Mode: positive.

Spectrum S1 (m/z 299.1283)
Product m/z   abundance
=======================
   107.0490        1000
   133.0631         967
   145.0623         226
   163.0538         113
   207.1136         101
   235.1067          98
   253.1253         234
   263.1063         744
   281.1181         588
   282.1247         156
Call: [M+H]+ of C18H18O4; best candidate, uncertain: Enterolactone, O=C1OCC(Cc2cccc(O)c2)C1Cc1cccc(O)c1. Estimated probability 0.58. RT = 3.1 min.
Possible structures for C18H18O4 [M+H]+ (probability): Enterolactone, O=C1OCC(Cc2cccc(O)c2)C1Cc1cccc(O)c1 (0.58); 3,4-bis[(4-hydroxyphenyl)methyl]oxolan-2-one, O=C1OCC(Cc2ccc(O)cc2)C1Cc1ccc(O)cc1 (0.04); something else (0.38)
Peak formulas, by exact mass: 282.1247 C18H18O3+•; 281.1181 C18H17O3+ loss of H2O; 263.1063 C18H15O2+ loss of 2 H2O; 163.0538 C13H7+ loss of C5H12O4; 107.0490 C7H7O+ loss of C11H12O3

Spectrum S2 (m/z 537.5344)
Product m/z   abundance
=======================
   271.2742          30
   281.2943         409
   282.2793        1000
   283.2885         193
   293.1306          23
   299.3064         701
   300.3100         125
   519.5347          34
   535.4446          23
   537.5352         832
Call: [M+H]+ of C34H68N2O2; a weak lead is N-[2-(hexadecanoylamino)ethyl]hexadecanamide, CCCCCCCCCCCCCCCC(=O)NCCNC(=O)CCCCCCCCCCCCCCC or something close to it. Estimated probability 0.66. RT = 7.4 min.
Possible structures for C34H68N2O2 [M+H]+ (probability): N-[2-(hexadecanoylamino)ethyl]hexadecanamide, CCCCCCCCCCCCCCCC(=O)NCCNC(=O)CCCCCCCCCCCCCCC (0.66); something else (0.34)
Peak formulas, by exact mass: 537.5352 C34H69N2O2+ precursor; 299.3064 C18H39N2O+; 282.2793 C18H36NO+; 281.2943 C18H37N2+

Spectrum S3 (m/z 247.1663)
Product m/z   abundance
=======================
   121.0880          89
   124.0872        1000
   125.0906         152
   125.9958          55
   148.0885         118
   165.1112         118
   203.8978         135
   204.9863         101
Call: Tentative composition C12H19N6+. This scan alone may not settle the call. Estimated probability 0.86. RT = 10.0 min.
Peak formulas, by exact mass: 124.0872 C6H10N3+ loss of C6H9N3

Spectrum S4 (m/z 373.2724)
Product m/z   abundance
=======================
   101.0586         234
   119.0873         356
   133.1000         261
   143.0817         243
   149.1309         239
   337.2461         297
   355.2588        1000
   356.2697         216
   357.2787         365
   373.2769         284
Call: The ion is C24H37O3+. RT = 4.2 min

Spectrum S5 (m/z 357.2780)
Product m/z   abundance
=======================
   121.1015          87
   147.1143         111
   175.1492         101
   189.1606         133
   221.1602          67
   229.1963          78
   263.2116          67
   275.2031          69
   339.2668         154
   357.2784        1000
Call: Tentative composition C24H37O2+. RT = 3.8 min

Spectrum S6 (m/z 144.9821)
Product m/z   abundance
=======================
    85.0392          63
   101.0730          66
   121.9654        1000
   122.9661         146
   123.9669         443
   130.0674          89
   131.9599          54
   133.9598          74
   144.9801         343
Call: Reads as inorganic or metal-containing ion. Estimated probability 0.80. RT = 10.0 min

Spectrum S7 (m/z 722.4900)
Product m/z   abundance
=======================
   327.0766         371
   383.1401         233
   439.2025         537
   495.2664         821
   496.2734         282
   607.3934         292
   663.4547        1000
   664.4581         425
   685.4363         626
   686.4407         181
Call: Tentative composition C44H69NO5P+. Estimated probability 0.58. RT = 9.9 min.
Peak formulas, by exact mass: 663.4547 C42H64O4P+ loss of C2H5NO; 496.2734 C30H41O4P+•; 495.2664 C30H40O4P+; 439.2025 C26H32O4P+; 327.0766 C18H16O4P+

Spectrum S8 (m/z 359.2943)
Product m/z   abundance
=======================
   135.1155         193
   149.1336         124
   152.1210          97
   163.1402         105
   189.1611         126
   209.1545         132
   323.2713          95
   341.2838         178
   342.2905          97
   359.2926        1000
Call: The ion is C24H39O2+. This scan alone may not settle the call. RT = 5.0 min

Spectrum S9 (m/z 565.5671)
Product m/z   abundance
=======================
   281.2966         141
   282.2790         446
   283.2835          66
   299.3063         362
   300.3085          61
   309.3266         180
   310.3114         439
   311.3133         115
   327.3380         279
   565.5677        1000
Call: [M+H]+ of C36H72N2O2; probably N-[2-(hexadecanoylamino)ethyl]octadecanamide, CCCCCCCCCCCCCCCCCC(=O)NCCNC(=O)CCCCCCCCCCCCCCC or a near isomer. Estimated probability 0.73. RT = 9.5 min.
Possible structures for C36H72N2O2 [M+H]+ (probability): N-[2-(hexadecanoylamino)ethyl]octadecanamide, CCCCCCCCCCCCCCCCCC(=O)NCCNC(=O)CCCCCCCCCCCCCCC (0.73); something else (0.27)
Peak formulas, by exact mass: 565.5677 C36H73N2O2+ precursor; 327.3380 C20H43N2O+; 310.3114 C20H40NO+; 309.3266 C20H41N2+; 299.3063 C18H39N2O+; 282.2790 C18H36NO+; 281.2966 C18H37N2+

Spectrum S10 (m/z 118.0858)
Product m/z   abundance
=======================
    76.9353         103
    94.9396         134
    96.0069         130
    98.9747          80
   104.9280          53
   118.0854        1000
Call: Tentative composition C5H12NO2+. RT = 5.4 min

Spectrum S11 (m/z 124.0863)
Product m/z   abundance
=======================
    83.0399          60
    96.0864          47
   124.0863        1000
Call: Tentative composition C6H10N3+. This scan alone may not settle the call. RT = 9.5 min

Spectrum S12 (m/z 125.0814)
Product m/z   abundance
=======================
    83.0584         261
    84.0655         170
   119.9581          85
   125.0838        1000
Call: Tentative composition C5H9N4+. This scan alone may not settle the call. RT = 10.0 min

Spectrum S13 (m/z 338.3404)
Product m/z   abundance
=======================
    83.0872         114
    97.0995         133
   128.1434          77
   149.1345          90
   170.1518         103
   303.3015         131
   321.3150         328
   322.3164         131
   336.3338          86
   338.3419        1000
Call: Likely the lipid FA 22:1 amide (C22H43NO, [M+H]+). RT = 7.8 min

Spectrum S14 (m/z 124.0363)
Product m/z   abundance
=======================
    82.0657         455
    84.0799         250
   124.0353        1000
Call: Tentative composition C4H7NNaO2+. This scan alone may not settle the call. RT = 7.0 min

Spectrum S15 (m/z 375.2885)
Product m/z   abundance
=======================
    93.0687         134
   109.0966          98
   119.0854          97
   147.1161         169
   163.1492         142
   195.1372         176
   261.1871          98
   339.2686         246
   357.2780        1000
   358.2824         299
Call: [M+H-H2O]+ of C24H40O4; a weak lead is ChenoDeoxyCholic acid, CC(CCC(=O)O)C1CCC2C3C(O)CC4CC(O)CCC4(C)C3CCC12C or something close to it. Estimated probability 0.55. RT = 4.2 min.
Peak formulas, by exact mass: 357.2780 C24H37O2+ loss of H2O; 339.2686 C24H35O+ loss of 2 H2O; 195.1372 C12H19O2+ loss of C12H20O; 147.1161 C11H15+; 119.0854 C9H11+; 93.0687 C7H9+

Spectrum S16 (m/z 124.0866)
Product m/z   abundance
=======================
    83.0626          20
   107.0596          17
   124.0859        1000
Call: The ion is C6H10N3+. This scan alone may not settle the call. RT = 8.4 min

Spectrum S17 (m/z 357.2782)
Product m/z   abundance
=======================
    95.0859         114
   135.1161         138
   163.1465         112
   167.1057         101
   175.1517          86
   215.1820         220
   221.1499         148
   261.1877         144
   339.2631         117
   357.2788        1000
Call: The ion is C24H37O2+. RT = 4.2 min

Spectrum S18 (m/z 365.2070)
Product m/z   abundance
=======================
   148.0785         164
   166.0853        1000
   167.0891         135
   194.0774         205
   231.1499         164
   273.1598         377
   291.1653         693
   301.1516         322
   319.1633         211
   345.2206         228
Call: Tentative composition C19H29N2O5+. This scan alone may not settle the call. RT = 3.0 min

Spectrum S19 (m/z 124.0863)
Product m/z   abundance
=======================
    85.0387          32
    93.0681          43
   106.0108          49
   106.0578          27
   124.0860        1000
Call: The ion is C6H10N3+. This scan alone may not settle the call. RT = 9.8 min

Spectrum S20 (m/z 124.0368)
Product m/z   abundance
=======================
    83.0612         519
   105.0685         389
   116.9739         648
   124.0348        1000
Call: Tentative composition C4H7NNaO2+. This scan alone may not settle the call. RT = 7.5 min

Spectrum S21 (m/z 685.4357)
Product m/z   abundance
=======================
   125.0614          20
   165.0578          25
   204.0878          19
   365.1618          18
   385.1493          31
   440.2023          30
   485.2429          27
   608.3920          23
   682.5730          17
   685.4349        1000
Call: The ion is C42H63NaO4P+. This ion alone may not settle the call. RT = 9.9 min

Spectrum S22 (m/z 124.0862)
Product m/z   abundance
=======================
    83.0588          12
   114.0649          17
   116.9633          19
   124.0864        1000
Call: The ion is C6H10N3+. This scan alone may not settle the call. RT = 8.8 min

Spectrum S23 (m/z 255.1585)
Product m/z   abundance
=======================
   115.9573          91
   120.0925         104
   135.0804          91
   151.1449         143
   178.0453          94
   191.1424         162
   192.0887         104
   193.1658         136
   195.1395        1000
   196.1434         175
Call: Tentative composition C14H23O4+. RT = 3.4 min

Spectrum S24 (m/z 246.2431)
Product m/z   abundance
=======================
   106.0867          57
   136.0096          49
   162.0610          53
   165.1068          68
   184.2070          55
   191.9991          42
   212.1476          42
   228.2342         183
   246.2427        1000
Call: The ion is C14H32NO2+. RT = 3.1 min

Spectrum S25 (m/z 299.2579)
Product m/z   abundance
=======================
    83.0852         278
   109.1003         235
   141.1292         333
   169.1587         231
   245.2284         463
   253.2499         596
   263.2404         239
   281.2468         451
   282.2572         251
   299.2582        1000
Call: Tentative composition C18H35O3+. This scan alone may not settle the call. RT = 5.6 min

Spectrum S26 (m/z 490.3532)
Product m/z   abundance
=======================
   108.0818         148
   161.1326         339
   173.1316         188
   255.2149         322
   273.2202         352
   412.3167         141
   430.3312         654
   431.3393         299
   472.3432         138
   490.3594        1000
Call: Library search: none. No confident formula. Neutral losses: H2O to 472.3432, C2H4O2 to 430.3312. Small ions: 161.1326 C12H17+, 108.0818 C7H10N+. RT = 3.1 min

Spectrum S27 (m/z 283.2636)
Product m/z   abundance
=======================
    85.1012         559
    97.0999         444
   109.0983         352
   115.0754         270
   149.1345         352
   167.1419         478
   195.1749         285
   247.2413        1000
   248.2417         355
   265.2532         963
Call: The ion is C18H35O2+. RT = 5.4 min

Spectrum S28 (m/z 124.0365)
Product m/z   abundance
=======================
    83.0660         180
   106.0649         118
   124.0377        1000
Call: Tentative composition C4H7NNaO2+. This scan alone may not settle the call. RT = 8.0 min
